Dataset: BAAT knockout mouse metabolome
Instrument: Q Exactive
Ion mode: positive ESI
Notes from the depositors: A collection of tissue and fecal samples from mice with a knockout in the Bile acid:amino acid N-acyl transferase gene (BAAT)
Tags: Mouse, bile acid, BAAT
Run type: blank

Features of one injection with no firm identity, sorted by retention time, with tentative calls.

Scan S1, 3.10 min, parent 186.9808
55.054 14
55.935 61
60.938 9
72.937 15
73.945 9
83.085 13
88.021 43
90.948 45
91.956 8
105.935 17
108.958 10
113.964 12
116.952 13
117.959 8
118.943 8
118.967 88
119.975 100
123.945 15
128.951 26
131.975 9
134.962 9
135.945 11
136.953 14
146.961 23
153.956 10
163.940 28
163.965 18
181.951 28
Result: Reads as inorganic or metal-containing ion. Estimated probability 0.80.

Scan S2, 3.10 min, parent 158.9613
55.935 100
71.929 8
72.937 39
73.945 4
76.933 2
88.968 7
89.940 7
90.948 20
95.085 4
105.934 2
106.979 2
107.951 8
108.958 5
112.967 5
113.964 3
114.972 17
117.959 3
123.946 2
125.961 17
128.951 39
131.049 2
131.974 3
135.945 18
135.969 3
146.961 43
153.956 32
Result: Reads as inorganic or metal-containing ion. Estimated probability 0.80.

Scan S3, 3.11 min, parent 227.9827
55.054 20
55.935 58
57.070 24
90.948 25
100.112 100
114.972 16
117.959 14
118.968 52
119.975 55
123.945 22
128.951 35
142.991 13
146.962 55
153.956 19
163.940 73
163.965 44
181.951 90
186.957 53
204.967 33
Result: Reads as inorganic or metal-containing ion. Estimated probability 0.80.
